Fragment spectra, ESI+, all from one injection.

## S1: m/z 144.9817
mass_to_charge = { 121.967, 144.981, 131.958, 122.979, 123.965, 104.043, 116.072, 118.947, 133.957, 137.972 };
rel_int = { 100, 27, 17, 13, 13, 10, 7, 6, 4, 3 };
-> Likely inorganic or metal-containing ion. tR 13.4 min.

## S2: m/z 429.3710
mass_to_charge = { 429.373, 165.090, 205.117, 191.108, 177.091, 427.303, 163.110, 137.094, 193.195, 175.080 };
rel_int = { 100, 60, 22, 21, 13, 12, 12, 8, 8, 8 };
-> Assigned ions: 177.091 C11H13O2+, 165.090 C10H13O2+, 163.110 C11H15O+. Composition C29H49O2+; not identified further. tR 13.3 min.

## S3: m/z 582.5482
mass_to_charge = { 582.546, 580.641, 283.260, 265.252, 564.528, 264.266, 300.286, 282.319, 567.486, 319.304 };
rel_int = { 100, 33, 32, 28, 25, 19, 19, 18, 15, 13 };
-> No formula scored well. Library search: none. tR 13.4 min.

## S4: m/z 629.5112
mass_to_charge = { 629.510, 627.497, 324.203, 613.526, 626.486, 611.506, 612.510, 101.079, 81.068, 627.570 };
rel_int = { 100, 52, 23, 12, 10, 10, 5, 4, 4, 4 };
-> Best ion formula, uncertain: C40H69O5+. This scan alone may not settle the call. tR 13.6 min.

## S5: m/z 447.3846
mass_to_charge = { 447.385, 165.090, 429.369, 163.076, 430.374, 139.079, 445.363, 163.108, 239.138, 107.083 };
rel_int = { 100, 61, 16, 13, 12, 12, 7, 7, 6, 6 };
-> C29H51O3+; most likely C29H50O3 as [M+H]+. No structure assigned. This scan alone may not settle the call. tR 13.3 min.
Candidates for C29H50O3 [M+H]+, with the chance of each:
  Tocopherylquinone, CC1=C(C)C(=O)C(CCC(C)(O)CCCC(C)CCCC(C)CCCC(C)C)=C(C)C1=O, p=30%
  13-hydroxy-alpha-tocopherol, Cc1c(C)c2c(c(C)c1O)CCC(C)(CCCC(C)CCCC(C)CCCC(C)CO)O2, p=8%
  Cc1c(C)c2c(c(C)c1O)CCC(C)(CCCC(C)CC(O)CC(C)CCCC(C)C)O2, p=6%
  Cc1c(C)c2c(c(C)c1O)CCC(C)(CCCCCCCCCCCCCCCCO)O2, p=5%
  Cc1c(C)c2c(c(C)c1O)CCC(C)(CCCC(C)CCCC(C)CCC(O)C(C)C)O2, p=4%
  other, p=47%

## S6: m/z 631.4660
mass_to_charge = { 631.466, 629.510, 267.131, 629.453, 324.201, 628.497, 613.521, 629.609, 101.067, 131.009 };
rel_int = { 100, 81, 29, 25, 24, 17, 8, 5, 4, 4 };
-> Best ion formula, uncertain: C40H64NaO4+. Another ion of the same compound would help confirm this. tR 13.6 min.

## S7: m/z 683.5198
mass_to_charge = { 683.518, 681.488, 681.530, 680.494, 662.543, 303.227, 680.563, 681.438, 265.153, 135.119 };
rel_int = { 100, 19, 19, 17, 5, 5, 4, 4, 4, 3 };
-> Best ion formula, uncertain: C43H71O6+. This scan alone may not settle the call. tR 13.3 min.

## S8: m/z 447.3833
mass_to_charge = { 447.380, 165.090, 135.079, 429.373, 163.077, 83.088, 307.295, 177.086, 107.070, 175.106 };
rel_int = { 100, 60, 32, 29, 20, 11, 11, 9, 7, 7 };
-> Mass differences fit H2O to 429.373. Peaks explained: 429.373 C29H49O2+, 165.090 C10H13O2+, 135.079 C9H11O+. Best ion formula, uncertain: C29H51O3+. tR 13.4 min.
Candidates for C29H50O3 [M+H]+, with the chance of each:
  Tocopherylquinone, CC1=C(C)C(=O)C(CCC(C)(O)CCCC(C)CCCC(C)CCCC(C)C)=C(C)C1=O, p=32%
  Cc1c(O)c(C)c2c(c1CO)OC(C)(CCCC(C)CCCC(C)CCCC(C)C)CC2, p=7%
  Cc1c(C)c2c(c(C)c1O)CCC(C)(CCCC(C)CC(O)CC(C)CCCC(C)C)O2, p=5%
  other, p=56%

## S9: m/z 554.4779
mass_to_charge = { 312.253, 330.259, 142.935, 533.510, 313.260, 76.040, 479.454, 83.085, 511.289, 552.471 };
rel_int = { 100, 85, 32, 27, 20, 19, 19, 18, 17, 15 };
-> Composition C33H64NO5+; not identified further. This scan alone may not settle the call. Some main peaks are unassigned, so the spectrum may be mixed. tR 13.5 min.

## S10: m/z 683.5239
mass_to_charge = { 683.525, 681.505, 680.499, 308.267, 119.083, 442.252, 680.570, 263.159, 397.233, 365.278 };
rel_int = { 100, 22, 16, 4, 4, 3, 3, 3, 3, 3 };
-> Best ion formula, uncertain: C43H71O6+. This scan alone may not settle the call. tR 13.4 min.

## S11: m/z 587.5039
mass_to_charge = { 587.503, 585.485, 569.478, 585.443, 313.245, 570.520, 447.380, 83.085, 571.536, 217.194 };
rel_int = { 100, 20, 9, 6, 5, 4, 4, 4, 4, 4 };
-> Best ion formula, uncertain: C38H67O4+. This scan alone may not settle the call. tR 13.6 min.

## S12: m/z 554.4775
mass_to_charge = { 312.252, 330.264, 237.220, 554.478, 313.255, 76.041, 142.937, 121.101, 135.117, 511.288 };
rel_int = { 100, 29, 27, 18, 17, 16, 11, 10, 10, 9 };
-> Fragments: 330.264 C18H36NO4+, 312.252 C18H34NO3+, 237.220 C16H29O+, 135.117 C10H15+, 121.101 C9H13+. Tentatively CC(C)CCCCCCCCCCCC(=O)OC(CCCCCCCCCCC(C)C)CC(=O)NCC(=O)O or a related isomer (C33H63NO5, [M+H]+). Class: Carboxylic acids and derivatives. tR 13.5 min.
Candidates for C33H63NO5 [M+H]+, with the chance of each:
  Topostin B-553, CCCCCCCCCCCCCC(CC(=O)NCC(=O)O)OC(=O)CCCCCCCCCCCC(C)C, p=17%
  CC(C)CCCCCCCCCCCC(=O)OC(CCCCCCCCCCC(C)C)CC(=O)NCC(=O)O, p=14%
  other, p=69%

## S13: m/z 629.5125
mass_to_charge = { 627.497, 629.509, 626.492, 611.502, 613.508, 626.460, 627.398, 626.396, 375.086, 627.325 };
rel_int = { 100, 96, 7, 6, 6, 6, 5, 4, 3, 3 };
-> Best ion formula, uncertain: C40H69O5+. This scan alone may not settle the call. tR 13.5 min.

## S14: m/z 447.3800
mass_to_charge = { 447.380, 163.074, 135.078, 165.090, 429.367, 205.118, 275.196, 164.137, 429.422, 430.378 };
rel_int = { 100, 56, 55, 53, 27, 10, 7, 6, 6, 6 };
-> Composition C29H51O3+; not identified further. This scan alone may not settle the call. tR 13.3 min.

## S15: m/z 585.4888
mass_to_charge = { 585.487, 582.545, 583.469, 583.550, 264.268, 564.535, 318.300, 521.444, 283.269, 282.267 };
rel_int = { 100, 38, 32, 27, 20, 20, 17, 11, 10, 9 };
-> Best ion formula, uncertain: C38H65O4+. This scan alone may not settle the call. tR 13.4 min.

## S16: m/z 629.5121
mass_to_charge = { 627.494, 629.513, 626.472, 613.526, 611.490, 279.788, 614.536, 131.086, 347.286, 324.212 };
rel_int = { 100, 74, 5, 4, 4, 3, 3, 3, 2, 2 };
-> Best ion formula, uncertain: C38H70NaO5+. Another ion of the same compound would help confirm this. tR 13.3 min.

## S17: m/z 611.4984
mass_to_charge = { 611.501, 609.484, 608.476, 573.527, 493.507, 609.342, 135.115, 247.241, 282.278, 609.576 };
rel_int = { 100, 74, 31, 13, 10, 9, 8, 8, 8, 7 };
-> Best ion formula, uncertain: C40H67O4+. This scan alone may not settle the call. tR 13.5 min.

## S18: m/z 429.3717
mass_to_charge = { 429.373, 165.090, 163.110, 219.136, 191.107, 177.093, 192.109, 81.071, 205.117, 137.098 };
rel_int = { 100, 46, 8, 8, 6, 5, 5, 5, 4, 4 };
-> Composition C29H49O2+; not identified further. This scan alone may not settle the call. tR 13.5 min.

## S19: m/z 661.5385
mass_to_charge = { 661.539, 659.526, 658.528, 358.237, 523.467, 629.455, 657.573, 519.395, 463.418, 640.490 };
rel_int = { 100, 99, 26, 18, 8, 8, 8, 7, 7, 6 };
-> Best ion formula, uncertain: C41H73O6+. This scan alone may not settle the call. tR 13.4 min.

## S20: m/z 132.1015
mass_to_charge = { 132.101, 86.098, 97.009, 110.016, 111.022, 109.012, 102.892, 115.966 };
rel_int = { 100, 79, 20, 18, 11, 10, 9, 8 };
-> Composition C6H14NO2+; not identified further. This scan alone may not settle the call. tR 13.4 min.

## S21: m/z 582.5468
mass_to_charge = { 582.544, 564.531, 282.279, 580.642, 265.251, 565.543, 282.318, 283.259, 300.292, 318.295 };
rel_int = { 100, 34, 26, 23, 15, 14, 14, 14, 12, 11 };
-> Assigned ions: 564.531 C36H70NO3+, 282.279 C18H36NO+, 265.251 C18H33O+. Best ion formula, uncertain: C36H72NO4+. tR 13.4 min.

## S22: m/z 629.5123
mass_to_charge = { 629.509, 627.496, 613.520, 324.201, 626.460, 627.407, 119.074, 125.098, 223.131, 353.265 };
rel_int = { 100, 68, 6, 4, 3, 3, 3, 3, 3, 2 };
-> Best ion formula, uncertain: C40H69O5+. This scan alone may not settle the call. tR 13.5 min.

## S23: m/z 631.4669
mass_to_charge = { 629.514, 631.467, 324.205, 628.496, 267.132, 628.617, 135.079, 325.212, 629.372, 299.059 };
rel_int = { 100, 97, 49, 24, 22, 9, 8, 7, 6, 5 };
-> Best ion formula, uncertain: C40H64NaO4+. Another ion of the same compound would help confirm this. tR 13.6 min.

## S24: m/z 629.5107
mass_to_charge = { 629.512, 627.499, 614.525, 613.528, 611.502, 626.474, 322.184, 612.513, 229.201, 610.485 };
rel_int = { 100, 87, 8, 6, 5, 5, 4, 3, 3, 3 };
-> Best ion formula, uncertain: C40H69O5+. This scan alone may not settle the call. tR 13.4 min.

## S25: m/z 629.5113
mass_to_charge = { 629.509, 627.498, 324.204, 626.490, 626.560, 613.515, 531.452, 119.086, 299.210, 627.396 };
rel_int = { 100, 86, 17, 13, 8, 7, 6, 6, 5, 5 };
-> Best ion formula, uncertain: C40H69O5+. This scan alone may not settle the call. tR 13.5 min.

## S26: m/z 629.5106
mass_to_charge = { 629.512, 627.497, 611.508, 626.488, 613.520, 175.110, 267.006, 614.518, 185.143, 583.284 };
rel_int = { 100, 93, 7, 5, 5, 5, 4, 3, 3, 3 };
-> Best ion formula, uncertain: C40H69O5+. This scan alone may not settle the call. tR 13.5 min.

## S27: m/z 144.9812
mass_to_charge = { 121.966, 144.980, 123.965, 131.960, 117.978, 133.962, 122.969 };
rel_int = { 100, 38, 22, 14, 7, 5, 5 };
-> Likely inorganic or metal-containing ion. tR 13.4 min.

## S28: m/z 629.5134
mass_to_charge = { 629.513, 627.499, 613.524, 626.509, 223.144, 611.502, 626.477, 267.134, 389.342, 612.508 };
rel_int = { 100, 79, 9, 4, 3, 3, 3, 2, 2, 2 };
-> Best ion formula, uncertain: C40H69O5+. This scan alone may not settle the call. tR 13.4 min.

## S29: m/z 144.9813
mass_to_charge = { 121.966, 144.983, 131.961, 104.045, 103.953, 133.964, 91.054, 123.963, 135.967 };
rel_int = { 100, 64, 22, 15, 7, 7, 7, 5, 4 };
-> Likely inorganic or metal-containing ion. tR 13.4 min.

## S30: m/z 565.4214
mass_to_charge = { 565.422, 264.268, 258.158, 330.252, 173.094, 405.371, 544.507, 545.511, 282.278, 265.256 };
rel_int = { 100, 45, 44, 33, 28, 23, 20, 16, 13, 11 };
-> No formula scored well. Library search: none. tR 13.3 min.

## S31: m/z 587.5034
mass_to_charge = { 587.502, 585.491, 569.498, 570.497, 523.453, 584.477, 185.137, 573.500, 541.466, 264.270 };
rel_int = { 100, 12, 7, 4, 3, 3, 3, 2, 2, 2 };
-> Best ion formula, uncertain: C38H67O4+. This scan alone may not settle the call. tR 13.6 min.

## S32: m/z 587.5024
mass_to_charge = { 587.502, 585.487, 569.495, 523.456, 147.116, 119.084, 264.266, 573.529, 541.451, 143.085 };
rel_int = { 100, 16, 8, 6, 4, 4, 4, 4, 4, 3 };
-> Mass differences fit H2O to 569.495. Best ion formula, uncertain: C38H67O4+. This scan alone may not settle the call. tR 13.6 min.

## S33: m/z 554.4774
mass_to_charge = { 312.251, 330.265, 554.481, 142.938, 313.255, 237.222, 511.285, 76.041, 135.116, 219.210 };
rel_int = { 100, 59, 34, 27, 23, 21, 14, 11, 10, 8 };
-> Composition C33H64NO5+; not identified further. This scan alone may not settle the call. tR 13.5 min.

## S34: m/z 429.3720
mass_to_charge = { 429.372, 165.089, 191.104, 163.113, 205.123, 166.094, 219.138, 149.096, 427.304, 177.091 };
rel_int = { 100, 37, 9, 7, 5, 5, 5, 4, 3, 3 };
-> Composition C29H49O2+; not identified further. This scan alone may not settle the call. tR 13.6 min.

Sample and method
Species: Mus musculus
MS platform: maXis
Preparation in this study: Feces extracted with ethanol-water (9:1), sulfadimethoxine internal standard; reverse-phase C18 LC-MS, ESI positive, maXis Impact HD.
This injection: method: reverse phase C18, ESI positive, maXis Impact HD; extract: ethanol-water (9:1); time: 6 months; antibiotics: none; treatment: high-fat diet; health: T1d, NASH driven HCC; strain: C57Bl/6; material: feces
Title: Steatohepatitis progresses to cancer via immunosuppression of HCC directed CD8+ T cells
